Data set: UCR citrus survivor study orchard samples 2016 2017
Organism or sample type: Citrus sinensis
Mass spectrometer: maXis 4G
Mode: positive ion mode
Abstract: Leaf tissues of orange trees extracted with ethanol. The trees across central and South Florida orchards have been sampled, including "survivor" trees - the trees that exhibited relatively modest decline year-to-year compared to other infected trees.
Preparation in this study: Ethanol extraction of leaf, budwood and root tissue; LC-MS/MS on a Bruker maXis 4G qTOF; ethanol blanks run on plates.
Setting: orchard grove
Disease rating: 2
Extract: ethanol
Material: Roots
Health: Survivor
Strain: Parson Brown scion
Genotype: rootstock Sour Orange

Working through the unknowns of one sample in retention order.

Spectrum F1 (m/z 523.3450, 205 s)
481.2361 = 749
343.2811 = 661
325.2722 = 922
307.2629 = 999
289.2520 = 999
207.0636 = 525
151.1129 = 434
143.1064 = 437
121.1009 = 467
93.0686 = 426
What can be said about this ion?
Ion formula probably C26H51O10+.

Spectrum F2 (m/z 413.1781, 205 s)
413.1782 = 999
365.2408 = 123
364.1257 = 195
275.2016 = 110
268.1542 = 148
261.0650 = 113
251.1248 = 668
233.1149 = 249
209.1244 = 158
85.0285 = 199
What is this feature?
Composition C20H29O9+; not identified further. This scan alone may not settle the call.

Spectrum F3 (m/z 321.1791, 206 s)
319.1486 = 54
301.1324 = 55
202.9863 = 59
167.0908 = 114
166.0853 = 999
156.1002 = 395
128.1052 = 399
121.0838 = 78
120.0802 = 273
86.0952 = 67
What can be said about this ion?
Likely formula C17H24N2O4 ([M+H]+, ion C17H25N2O4+). This scan alone may not settle the call. Confidence 0.78.
Peak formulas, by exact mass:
  m/z 86.0952 C5H12N+
  m/z 120.0802 C8H10N+
  m/z 128.1052 C7H14NO+
  m/z 156.1002 C8H14NO2+
  m/z 166.0853 C9H12NO2+
Structure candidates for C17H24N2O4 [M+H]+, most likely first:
  0.14 CC(=O)NC(CC(C)C)C(=O)NC(Cc1ccccc1)C(=O)O
  0.86 none of these

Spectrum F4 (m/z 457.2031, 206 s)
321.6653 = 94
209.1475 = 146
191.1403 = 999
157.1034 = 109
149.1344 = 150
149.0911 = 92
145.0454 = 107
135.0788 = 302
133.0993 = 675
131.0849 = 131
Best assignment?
Ion formula probably C22H33O10+. This scan alone may not settle the call. Some main peaks are unassigned, so the spectrum may be mixed.

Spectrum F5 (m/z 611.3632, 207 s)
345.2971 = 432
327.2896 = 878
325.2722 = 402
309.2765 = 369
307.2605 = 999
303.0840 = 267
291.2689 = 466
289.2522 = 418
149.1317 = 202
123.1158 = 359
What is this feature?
Small ions: 149.1317 C11H17+, 123.1158 C9H15+.

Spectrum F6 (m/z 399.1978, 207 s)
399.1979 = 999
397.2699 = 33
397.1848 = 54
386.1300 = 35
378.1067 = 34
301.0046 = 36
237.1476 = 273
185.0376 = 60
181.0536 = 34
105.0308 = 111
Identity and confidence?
Ion formula probably C18H32NaO8+. This scan alone may not settle the call. Confidence 0.77.
Peak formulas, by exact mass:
  m/z 105.0308 C5H6NaO+
  m/z 237.1476 C14H21O3+
  m/z 399.1979 precursor

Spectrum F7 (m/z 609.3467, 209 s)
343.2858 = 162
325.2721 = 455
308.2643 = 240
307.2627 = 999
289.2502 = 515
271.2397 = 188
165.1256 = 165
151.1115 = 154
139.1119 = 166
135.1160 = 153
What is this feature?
Small ions: 135.1160 C10H15+.

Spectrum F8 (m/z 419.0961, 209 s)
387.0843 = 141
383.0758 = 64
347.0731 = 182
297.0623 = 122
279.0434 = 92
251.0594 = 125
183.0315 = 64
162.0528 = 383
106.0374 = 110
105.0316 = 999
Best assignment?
Ion formula probably C20H19O10+. This scan alone may not settle the call. Some main peaks are unassigned, so the spectrum may be mixed.

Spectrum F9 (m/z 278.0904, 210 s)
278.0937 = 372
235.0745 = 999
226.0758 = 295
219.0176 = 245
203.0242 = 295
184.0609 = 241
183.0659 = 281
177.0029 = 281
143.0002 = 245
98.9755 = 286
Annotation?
Candidate ion formulas, none certain: C16H12N3O2+, score 0.09. Precursor loses C3H9N to 219.0176.

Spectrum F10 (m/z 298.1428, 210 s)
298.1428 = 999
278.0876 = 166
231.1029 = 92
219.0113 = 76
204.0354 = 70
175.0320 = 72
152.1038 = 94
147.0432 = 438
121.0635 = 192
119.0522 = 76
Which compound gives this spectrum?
Ion formula probably C18H20NO3+. This scan alone may not settle the call.

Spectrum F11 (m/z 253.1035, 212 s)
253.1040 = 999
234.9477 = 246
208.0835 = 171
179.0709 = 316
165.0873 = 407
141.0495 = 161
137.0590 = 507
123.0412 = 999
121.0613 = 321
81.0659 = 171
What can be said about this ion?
Precursor loses C5H8O4 to 121.0613.

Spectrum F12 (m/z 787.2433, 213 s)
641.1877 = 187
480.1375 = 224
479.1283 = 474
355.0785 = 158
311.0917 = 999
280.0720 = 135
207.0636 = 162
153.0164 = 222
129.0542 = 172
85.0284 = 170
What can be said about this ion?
Ion formula probably C38H43O18+. Confidence 0.53.
Peak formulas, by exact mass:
  m/z 85.0284 C4H5O2+
  m/z 129.0542 C6H9O3+
  m/z 153.0164 C7H5O4+
  m/z 207.0636 C11H11O4+
  m/z 280.0720 C17H12O4+•
  m/z 355.0785 C19H15O7+
  m/z 479.1283 C26H23O9+
  m/z 480.1375 C26H24O9+•

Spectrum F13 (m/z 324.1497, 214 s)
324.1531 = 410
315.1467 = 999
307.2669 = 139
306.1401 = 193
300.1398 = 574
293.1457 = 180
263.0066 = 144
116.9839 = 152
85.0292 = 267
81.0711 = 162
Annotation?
No confident match or formula.

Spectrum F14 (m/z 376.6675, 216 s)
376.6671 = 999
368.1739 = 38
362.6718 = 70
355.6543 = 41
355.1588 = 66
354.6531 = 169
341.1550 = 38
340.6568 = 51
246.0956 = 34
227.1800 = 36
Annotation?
Reads as inorganic or metal-containing ion. This scan alone may not settle the call. Confidence 0.58.

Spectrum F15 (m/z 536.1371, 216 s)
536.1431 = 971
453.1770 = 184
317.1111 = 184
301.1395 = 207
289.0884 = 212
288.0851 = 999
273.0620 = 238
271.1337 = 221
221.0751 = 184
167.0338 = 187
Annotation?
Unassigned.

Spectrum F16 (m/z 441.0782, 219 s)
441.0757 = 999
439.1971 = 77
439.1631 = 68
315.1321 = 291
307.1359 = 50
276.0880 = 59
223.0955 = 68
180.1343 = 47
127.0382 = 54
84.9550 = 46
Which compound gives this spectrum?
Ion formula probably C20H18NaO10+. This scan alone may not settle the call.

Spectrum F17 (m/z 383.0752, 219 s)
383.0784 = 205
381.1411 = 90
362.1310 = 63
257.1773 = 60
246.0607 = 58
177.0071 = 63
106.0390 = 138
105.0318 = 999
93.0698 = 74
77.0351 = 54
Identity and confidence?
Small ions: 106.0390 C5H4N3+, 93.0698 C7H9+.

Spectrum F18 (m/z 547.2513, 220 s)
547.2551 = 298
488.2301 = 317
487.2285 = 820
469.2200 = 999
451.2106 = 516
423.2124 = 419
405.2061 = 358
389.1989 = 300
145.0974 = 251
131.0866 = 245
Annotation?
Ion formula probably C29H39O10+. This scan alone may not settle the call.

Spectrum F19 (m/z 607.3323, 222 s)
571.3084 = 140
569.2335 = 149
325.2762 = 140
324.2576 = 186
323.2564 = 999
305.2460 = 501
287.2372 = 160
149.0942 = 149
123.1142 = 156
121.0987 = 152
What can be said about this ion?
Precursor loses 2 H2O to 571.3084.

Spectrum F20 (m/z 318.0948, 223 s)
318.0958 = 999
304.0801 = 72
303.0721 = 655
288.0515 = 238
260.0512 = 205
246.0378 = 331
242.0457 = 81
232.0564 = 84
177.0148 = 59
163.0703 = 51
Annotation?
Likely formula C16H15NO6 ([M+H]+, ion C16H16NO6+). Class: Quinolines and derivatives. Confidence 0.78.
Peak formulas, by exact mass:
  m/z 246.0378 C12H8NO5+ (C4H8O lost)
  m/z 303.0721 C15H13NO6+•
  m/z 304.0801 C15H14NO6+ (CH2 lost)
  m/z 318.0958 precursor

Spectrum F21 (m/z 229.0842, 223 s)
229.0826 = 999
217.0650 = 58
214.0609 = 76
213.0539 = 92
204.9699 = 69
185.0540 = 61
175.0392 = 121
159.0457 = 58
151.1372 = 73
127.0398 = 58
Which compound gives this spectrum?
Ion formula probably C14H13O3+.

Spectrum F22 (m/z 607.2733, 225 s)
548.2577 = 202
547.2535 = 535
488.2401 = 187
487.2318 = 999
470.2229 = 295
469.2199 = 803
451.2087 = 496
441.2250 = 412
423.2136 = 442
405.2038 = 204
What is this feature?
Ion formula probably C31H43O12+. This scan alone may not settle the call.

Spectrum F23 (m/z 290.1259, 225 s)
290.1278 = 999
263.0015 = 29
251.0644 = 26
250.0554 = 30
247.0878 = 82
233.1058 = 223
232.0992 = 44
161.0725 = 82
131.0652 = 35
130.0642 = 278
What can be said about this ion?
Ion formula probably C18H16N3O+. This scan alone may not settle the call. Confidence 0.73.
Peak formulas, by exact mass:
  m/z 130.0642 C9H8N+
  m/z 233.1058 C16H13N2+ (C2H3NO lost)
  m/z 290.1278 precursor
Structure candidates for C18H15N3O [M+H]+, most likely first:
  0.13 2-(1H-indol-3-ylmethyl)-3-methyl-2,7-naphthyridin-1-one, Cc1cc2ccncc2c(=O)n1Cc1c[nH]c2ccccc12
  0.87 none of these

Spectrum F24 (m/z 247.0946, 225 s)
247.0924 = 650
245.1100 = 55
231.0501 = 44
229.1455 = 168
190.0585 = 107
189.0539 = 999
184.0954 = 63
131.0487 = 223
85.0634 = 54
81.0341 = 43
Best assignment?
Candidate ion formulas, none certain: C14H15O4+, score 0.83. Top candidate: [M+H]+ of C14H14O4. If C14H15O4+: fragment formulas: 189.0539 C11H9O3+, 131.0487 C9H7O+, 85.0634 C5H9O+.

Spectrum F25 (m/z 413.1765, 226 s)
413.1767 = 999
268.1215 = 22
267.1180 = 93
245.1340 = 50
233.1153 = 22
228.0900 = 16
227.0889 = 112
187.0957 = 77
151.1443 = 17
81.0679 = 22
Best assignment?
Ion formula probably C20H29O9+. This scan alone may not settle the call.

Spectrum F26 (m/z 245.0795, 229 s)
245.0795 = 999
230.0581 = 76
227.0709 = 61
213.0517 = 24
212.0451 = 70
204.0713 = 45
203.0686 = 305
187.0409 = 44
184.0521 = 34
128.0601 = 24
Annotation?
Composition C14H13O4+; not identified further. This scan alone may not settle the call. Confidence 0.97.
Peak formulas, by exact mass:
  m/z 203.0686 C12H11O3+ (C2H2O lost)
  m/z 212.0451 C13H8O3+•
  m/z 245.0795 precursor
Structure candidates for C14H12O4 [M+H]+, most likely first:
  0.16 Suberenone, COc1cc2oc(=O)ccc2cc1C=CC(C)=O
  0.08 7-methoxy-8-[(E)-3-oxobut-1-enyl]chromen-2-one, COc1ccc2ccc(=O)oc2c1C=CC(C)=O
  0.76 none of these

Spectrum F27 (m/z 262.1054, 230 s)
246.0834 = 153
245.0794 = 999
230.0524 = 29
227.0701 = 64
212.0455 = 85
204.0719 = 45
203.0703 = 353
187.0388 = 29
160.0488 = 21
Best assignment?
Ion formula probably C14H16NO4+. This ion alone may not settle the call. Confidence 0.80.
Peak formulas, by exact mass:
  m/z 245.0794 C14H13O4+ (NH3 lost)

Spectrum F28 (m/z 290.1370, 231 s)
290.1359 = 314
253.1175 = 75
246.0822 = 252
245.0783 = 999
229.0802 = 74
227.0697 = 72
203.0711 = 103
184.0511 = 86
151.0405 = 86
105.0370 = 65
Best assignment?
Likely formula C16H19NO4 ([M+H]+, ion C16H20NO4+). Confidence 0.74.
Peak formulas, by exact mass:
  m/z 203.0711 C15H9N+•
  m/z 245.0783 C14H13O4+ (C2H7N lost)
  m/z 290.1359 precursor

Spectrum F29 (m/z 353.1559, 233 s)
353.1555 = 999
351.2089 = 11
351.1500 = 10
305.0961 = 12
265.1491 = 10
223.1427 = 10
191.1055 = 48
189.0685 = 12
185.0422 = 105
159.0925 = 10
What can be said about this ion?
Ion formula probably C16H26NaO7+. This ion alone may not settle the call. Confidence 0.71.
Peak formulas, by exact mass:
  m/z 185.0422 C8H9O5+
  m/z 189.0685 C15H9+
  m/z 191.1055 C12H15O2+
  m/z 353.1555 precursor

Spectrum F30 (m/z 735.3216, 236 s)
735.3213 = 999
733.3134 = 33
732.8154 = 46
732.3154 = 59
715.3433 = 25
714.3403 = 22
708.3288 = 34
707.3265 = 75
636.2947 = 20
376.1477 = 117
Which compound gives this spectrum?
Precursor loses CO to 707.3265.
